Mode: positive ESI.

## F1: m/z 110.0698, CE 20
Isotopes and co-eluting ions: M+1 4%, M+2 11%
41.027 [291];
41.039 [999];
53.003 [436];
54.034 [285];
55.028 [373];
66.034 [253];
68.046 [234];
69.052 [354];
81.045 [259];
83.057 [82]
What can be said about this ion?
Ion C5H8N3+, likely [M+H]+ of C5H7N3; structure open. A better scan would help confirm this. Eluted at 107 s.
Assigned peaks: 81.045 C4H5N2+ (CH3N lost) | 66.034 C4H4N+ (CH4N2 lost) | 55.028 C2H3N2+ (C3H5N lost) | 54.034 C3H4N+ (C2H4N2 lost) | 41.039 C3H5+ (C2H3N3 lost)

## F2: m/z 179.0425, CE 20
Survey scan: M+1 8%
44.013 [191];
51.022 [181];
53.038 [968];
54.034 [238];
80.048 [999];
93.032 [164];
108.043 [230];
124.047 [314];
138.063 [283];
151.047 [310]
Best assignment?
Ion C8H7N2O3+, likely [M+H]+ of C8H6N2O3; structure open. A better scan would help confirm this. Eluted at 117 s.
Assigned peaks: 108.043 C6H6NO+ (C2HNO2 lost) | 93.032 C6H5O+ (C2H2N2O2 lost) | 80.048 C5H6N+ (C3HNO3 lost) | 54.034 C3H4N+ | 53.038 C4H5+ | 51.022 C4H3+ | 44.013 CH2NO+
Candidates for C8H6N2O3 [M+H]+, with the chance of each: 5-(2-furanylmethylidene)imidazolidine-2,4-dione, O=C1NC(=O)C(=Cc2ccco2)N1 9% | 6-methyl-5H-pyrrolo[3,4-c]pyridine-1,3,4-trione, Cc1cc2c(c(=O)[nH]1)C(=O)NC2=O 3% | not listed 88%

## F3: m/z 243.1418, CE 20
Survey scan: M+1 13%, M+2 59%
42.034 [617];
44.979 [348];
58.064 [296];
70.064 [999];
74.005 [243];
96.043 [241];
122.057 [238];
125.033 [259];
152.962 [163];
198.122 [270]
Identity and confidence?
Mass differences fit CH3NO to 198.122. Small ions: 70.064 C4H8N+, 58.064 C3H8N+, 42.034 C2H4N+. Eluted at 106 s.

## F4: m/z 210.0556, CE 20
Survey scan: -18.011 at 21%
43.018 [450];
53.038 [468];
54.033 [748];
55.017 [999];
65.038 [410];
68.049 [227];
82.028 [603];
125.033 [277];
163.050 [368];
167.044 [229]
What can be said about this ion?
Small ions: 55.017 C3H3O+, 54.033 C3H4N+, 43.018 C2H3O+. Tentative formulas, best first: C10H12NO2S+ (67% of fragment height); C10H9FNO3+ (67% of fragment height); C13H8NO2+ (67% of fragment height). Eluted at 113 s.

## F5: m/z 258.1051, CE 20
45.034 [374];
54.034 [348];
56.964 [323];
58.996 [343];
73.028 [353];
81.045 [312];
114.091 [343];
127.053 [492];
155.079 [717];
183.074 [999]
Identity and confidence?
Mass differences fit C2H5NO2 to 183.074. Small ions: 81.045 C4H5N2+, 73.028 C3H5O2+, 54.034 C3H4N+, 45.034 C2H5O+. Tentative formulas, best first: C10H16N3O5+ (86% of fragment height). Eluted at 104 s.

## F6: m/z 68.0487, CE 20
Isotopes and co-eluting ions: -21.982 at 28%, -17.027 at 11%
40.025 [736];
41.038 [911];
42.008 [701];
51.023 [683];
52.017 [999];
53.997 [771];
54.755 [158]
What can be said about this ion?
Tentative composition C4H6N+. Eluted at 115 s.
Assigned peaks: 52.017 C3H2N+ (CH4 lost) | 51.023 C4H3+ (NH3 lost) | 41.038 C3H5+ (HCN lost)
Candidates for C4H5N [M+H]+, with the chance of each: Pyrrole, c1cc[nH]c1 20% | not listed 80%

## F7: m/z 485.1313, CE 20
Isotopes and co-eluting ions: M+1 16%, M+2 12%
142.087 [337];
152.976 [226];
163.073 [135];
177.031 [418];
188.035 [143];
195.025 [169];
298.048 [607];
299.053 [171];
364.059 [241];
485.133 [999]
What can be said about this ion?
Not annotated. Eluted at 107 s.

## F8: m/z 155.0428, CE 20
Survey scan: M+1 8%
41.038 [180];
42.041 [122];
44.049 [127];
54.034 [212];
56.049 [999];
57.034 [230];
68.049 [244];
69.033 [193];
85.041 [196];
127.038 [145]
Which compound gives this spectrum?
Ion formula C6H7N2O3+; adduct and structure open. A better scan would help confirm this. Eluted at 112 s.
Assigned peaks: 69.033 C4H5O+ (C2H2N2O2 lost) | 68.049 C4H6N+ (C2HNO3 lost) | 57.034 C3H5O+ (C3H2N2O2 lost) | 56.049 C3H6N+ (C3HNO3 lost) | 54.034 C3H4N+ | 41.038 C3H5+
Candidates for C6H6N2O3 [M+H]+, with the chance of each: Acipimox, Cc1cnc(C(=O)O)c[n+]1[O-] 11% | not listed 89%

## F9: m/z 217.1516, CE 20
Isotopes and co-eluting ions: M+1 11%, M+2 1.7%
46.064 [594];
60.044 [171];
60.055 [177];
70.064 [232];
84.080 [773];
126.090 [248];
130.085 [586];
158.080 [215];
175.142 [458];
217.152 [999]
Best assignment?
Likely N2-acetyl,N6,N6-dimethyllysine, CC(=O)NC(CCCCN(C)C)C(=O)O (C10H20N2O3, [M+H]+). Class: Carboxylic acids and derivatives. Eluted at 100 s.
Assigned peaks: 217.152 precursor | 175.142 C8H19N2O2+ (C2H2O lost) | 158.080 C7H12NO3+ (*CCCC(NC(C)=O)C(=O)O) | 130.085 C6H12NO2+ (C4H9NO lost) | 126.090 C7H12NO+ (C3H9NO2 lost) | 84.080 C5H10N+ | 70.064 C4H8N+ | 60.044 C2H6NO+ | 46.064 C2H8N+
Candidates for C10H20N2O3 [M+H]+, with the chance of each: N2-acetyl,N6,N6-dimethyllysine, CC(=O)NC(CCCCN(C)C)C(=O)O 72% | not listed 28%

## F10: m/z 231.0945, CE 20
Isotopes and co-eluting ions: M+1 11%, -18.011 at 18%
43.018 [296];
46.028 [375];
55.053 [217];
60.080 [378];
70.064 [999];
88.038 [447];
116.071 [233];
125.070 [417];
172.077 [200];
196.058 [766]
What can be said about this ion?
Mass differences fit H2O + NH3 to 196.058. Small ions: 116.071 C5H10NO2+, 88.038 C3H6NO2+, 70.064 C4H8N+, 60.080 C3H10N+, 55.053 C4H7+, 43.018 C2H3O+. Tentative formulas, best first: C9H15N2O5+ (89% of fragment height). Eluted at 116 s.

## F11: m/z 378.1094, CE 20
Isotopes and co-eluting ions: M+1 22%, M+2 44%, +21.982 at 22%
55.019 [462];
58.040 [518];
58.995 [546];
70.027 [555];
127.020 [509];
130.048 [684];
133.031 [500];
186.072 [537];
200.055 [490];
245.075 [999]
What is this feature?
Small ions: 70.027 C3H4NO+, 55.019 C3H3O+. Tentative formulas, best first: C17H20N3O5S+ (95% of fragment height). Eluted at 100 s.

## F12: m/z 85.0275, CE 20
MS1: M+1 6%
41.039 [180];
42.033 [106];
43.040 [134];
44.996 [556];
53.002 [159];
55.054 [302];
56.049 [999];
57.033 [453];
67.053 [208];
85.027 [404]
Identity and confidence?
Tentative composition C4H5O2+. May be an in-source fragment. Eluted at 106 s.

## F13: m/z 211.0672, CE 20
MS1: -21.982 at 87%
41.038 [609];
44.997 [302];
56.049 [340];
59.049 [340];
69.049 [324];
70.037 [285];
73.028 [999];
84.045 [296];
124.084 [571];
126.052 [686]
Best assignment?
Small ions: 84.045 C4H6NO+, 73.028 C3H5O2+, 59.049 C3H7O+, 56.049 C3H6N+, 41.038 C3H5+. Eluted at 111 s.

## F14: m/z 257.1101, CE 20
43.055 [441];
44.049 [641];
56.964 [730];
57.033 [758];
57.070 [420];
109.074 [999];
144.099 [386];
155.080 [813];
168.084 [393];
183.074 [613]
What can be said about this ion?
Small ions: 57.070 C4H9+, 57.033 C3H5O+, 44.049 C2H6N+, 43.055 C3H7+. Tentative formulas, best first: C11H17N2O5+ (85% of fragment height). Eluted at 104 s.

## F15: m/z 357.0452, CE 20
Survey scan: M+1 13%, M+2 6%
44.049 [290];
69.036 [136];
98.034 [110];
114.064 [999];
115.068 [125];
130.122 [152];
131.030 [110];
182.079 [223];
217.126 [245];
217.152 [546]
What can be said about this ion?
Small ions: 44.049 C2H6N+. Eluted at 114 s.

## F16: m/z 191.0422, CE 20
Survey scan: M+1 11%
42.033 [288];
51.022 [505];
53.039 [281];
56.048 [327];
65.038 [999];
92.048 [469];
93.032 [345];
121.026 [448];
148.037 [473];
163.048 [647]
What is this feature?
Tentative composition C9H7N2O3+. Another ion of the same compound would help confirm this. Eluted at 115 s.
Assigned peaks: 163.048 C8H7N2O2+ (CO lost) | 148.037 C8H6NO2+ (HNCO lost) | 121.026 C7H5O2+ (C2H2N2O lost) | 93.032 C6H5O+ (C3H2N2O2 lost) | 92.048 C6H6N+ (C3HNO3 lost) | 65.038 C5H5+ | 51.022 C4H3+

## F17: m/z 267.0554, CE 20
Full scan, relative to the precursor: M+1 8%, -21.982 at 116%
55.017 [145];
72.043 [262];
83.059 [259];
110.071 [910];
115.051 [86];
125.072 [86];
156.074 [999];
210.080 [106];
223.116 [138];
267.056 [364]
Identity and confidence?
Ion formula C9H12N2NaO6+; adduct and structure open. Another ion of the same compound would help confirm this. Eluted at 114 s.

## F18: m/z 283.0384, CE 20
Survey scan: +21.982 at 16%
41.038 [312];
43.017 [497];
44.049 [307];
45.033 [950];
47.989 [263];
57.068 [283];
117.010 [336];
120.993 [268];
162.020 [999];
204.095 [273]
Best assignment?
Tentatively n-monoacetylcystine, CC(=O)NC(CSSCC(N)C(=O)O)C(=O)O (C8H14N2O5S2, [M+H]+). Eluted at 101 s.
Assigned peaks: 162.020 C5H8NO3S+ | 117.010 C3H5N2OS+ | 57.068 C4H9+ | 45.033 C2H5O+ | 44.049 C2H6N+ | 43.017 C2H3O+ | 41.038 C3H5+
Candidates for C8H14N2O5S2 [M+H]+, with the chance of each: n-monoacetylcystine, CC(=O)NC(CSSCC(N)C(=O)O)C(=O)O 68% | not listed 32%

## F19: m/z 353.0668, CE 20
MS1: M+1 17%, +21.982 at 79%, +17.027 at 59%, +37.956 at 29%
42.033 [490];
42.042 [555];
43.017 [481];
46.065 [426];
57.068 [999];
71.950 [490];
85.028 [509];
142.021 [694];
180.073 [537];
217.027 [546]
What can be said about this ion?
Small ions: 57.068 C4H9+, 46.065 C2H8N+, 43.017 C2H3O+, 42.033 C2H4N+. Eluted at 108 s.

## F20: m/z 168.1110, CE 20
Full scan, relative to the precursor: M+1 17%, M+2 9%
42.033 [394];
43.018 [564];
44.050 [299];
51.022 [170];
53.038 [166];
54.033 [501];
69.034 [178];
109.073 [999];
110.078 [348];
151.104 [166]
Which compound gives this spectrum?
Ion C8H14N3O+, likely [M+H]+ of C8H13N3O; structure open. A better scan would help confirm this. Eluted at 114 s.
Assigned peaks: 69.034 C4H5O+ (C4H9N3 lost) | 54.033 C3H4N+ | 53.038 C4H5+ | 51.022 C4H3+ | 44.050 C2H6N+ | 43.018 C2H3O+ | 42.033 C2H4N+
Candidates for C8H13N3O [M+H]+, with the chance of each: N-[2-(1-methylimidazol-4-yl)ethyl]acetamide, CC(=O)NCCc1cn(C)cn1 12% | CC(=O)NN=C1C=CN(C)CC1 (in silico) 5% | not listed 83%

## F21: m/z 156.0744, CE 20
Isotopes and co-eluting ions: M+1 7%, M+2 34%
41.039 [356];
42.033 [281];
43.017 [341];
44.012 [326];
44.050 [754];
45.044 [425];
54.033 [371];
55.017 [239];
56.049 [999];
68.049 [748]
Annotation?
Tentative composition C6H10N3O2+. Eluted at 110 s.
Assigned peaks: 68.049 C4H6N+ (C2H4N2O2 lost) | 56.049 C3H6N+ | 55.017 C3H3O+ | 54.033 C3H4N+ | 44.050 C2H6N+ | 44.012 CH2NO+ | 43.017 C2H3O+ | 42.033 C2H4N+ | 41.039 C3H5+

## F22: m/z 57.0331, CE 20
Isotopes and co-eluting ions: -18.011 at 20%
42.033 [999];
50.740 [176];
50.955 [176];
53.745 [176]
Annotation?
Ion formula C3H5O+; adduct and structure open. May be an in-source fragment. Much of the strong signal is not assigned to this ion. Eluted at 107 s.

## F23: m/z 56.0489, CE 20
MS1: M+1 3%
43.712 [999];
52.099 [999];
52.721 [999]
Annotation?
Tentative composition C3H6N+. May be an in-source fragment. Much of the strong signal is not assigned to this ion. Eluted at 103 s.

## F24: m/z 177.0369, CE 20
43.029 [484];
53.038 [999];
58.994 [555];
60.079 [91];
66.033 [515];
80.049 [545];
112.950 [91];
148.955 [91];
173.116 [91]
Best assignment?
Tentative composition C6H9O6+. A better scan would help confirm this. Much of the strong signal is not assigned to this ion. Eluted at 108 s.

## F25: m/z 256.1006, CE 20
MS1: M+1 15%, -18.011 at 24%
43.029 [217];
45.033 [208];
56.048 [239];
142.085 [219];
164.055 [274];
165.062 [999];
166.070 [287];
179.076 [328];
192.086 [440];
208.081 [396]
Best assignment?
Tentatively 7,8-Dihydroneopterin, N=c1nc(O)c2c([nH]1)NCC(C(O)C(O)CO)=N2 (C9H13N5O4, [M+H]+). Class: Pteridines and derivatives. Eluted at 113 s.
Assigned peaks: 208.081 C8H10N5O2+ (CH4O2 lost) | 192.086 C8H10N5O+ (CH2O2 + H2O lost) | 179.076 C4H11N4O4+ (C5H3N lost) | 166.070 C6H8N5O+ (C3H6O3 lost) | 164.055 C6H6N5O+ (C3H8O3 lost) | 142.085 C7H12NO2+ | 56.048 C3H6N+ | 45.033 C2H5O+
Candidates for C9H13N5O4 [M+H]+, with the chance of each: 7,8-Dihydroneopterin, N=c1nc(O)c2c([nH]1)NCC(C(O)C(O)CO)=N2 57% | not listed 43%

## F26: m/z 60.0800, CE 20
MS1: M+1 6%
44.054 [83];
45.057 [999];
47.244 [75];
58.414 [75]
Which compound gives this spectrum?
Ion formula C3H10N+; adduct and structure open. May be an in-source fragment. Eluted at 103 s.

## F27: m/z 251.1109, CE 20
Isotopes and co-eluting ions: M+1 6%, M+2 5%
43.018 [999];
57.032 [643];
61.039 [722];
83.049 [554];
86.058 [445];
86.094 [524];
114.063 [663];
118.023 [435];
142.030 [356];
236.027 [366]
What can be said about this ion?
Small ions: 86.094 C5H12N+, 86.058 C4H8NO+, 57.032 C3H5O+, 43.018 C2H3O+. Eluted at 107 s.

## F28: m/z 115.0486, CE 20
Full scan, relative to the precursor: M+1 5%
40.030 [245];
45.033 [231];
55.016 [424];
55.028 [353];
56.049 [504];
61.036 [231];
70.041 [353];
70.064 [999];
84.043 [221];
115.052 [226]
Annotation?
Ion formula C4H7N2O2+; adduct and structure open. A better scan would help confirm this. Eluted at 109 s.

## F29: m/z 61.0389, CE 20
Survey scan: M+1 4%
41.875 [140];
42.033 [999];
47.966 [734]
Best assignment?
Tentative composition CH5N2O+. A better scan would help confirm this. Much of the strong signal is not assigned to this ion. Eluted at 100 s.

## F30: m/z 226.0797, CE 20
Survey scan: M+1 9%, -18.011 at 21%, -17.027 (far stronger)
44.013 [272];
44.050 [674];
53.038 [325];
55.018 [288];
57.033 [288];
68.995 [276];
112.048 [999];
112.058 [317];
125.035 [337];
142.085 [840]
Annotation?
Ion formula C9H12N3O4+; adduct and structure open. A better scan would help confirm this. Eluted at 115 s.
Assigned peaks: 142.085 C7H12NO2+ (C2N2O2 lost) | 125.035 C5H5N2O2+ | 112.048 C4H6N3O+ | 68.995 C3HO2+ | 57.033 C3H5O+ | 55.018 C3H3O+ | 53.038 C4H5+ | 44.050 C2H6N+ | 44.013 CH2NO+
Candidates for C9H11N3O4 [M+H]+, with the chance of each: N=c1ccn2c(n1)OC1C(CO)OC2C1O 9% | N=c1ccn2c(n1)OCC1C(O)C(O)OC12 8% | not listed 83%

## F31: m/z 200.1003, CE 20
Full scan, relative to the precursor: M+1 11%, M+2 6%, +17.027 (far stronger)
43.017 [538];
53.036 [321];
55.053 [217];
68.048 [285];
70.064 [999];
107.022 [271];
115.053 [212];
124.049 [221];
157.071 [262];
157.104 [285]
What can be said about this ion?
[M+H-H2O]+ of C8H15N3O4; a weak lead is Acetylcitrulline, CC(=O)NC(CCCNC(N)=O)C(=O)O or something close to it. A better scan would help confirm this. Eluted at 108 s.
Assigned peaks: 124.049 C5H6N3O+ (C3H8O2 lost) | 107.022 C5H3N2O+ (C3H11NO2 lost) | 70.064 C4H8N+ | 68.048 C4H6N+ | 55.053 C4H7+ | 43.017 C2H3O+
Candidates for C8H15N3O4 [M+H-H2O]+, with the chance of each: Acetylcitrulline, CC(=O)NC(CCCNC(N)=O)C(=O)O 36% | not listed 64%

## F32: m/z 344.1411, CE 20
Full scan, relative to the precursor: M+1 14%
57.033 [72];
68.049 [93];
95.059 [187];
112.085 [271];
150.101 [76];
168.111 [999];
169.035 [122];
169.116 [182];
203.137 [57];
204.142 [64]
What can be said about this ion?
Mass differences fit C6H8O6 to 168.111. Small ions: 57.033 C3H5O+. Eluted at 117 s.

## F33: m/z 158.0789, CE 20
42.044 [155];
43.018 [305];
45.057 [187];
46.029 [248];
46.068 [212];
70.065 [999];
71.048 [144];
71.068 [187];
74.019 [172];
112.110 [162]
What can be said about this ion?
Tentatively N-acetylproline, CC(=O)N1CCCC1C(=O)O (C7H11NO3, [M+H]+). Class: Carboxylic acids and derivatives. A better scan would help confirm this. Eluted at 103 s.
Assigned peaks: 71.048 C4H7O+ (C3H5NO2 lost) | 70.065 C4H8N+ (C3H4O3 lost) | 46.029 CH4NO+ | 43.018 C2H3O+
Candidates for C7H11NO3 [M+H]+, with the chance of each: N-acetylproline, CC(=O)N1CCCC1C(=O)O 61% | not listed 39%

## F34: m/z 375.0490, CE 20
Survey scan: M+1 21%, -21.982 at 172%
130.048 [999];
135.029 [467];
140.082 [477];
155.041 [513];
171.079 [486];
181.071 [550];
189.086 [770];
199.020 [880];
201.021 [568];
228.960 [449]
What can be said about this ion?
Mass differences fit C6H8O6 to 199.020. Eluted at 111 s.

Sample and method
Organism: Homo sapiens
MS platform: Bruker TIMS tof MS
Preparation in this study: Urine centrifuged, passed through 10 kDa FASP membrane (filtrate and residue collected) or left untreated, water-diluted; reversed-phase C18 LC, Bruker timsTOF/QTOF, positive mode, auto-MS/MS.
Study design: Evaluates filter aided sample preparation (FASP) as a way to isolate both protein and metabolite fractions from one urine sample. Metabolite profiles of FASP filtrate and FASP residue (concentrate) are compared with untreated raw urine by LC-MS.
This injection: material: urine; extract: FASP filtrate; factor: Metabolite peak Area; sample source: Urine
Dataset: Evaluation of FASP protocol for a mass spectrometry based multiomics analysis of urine sample
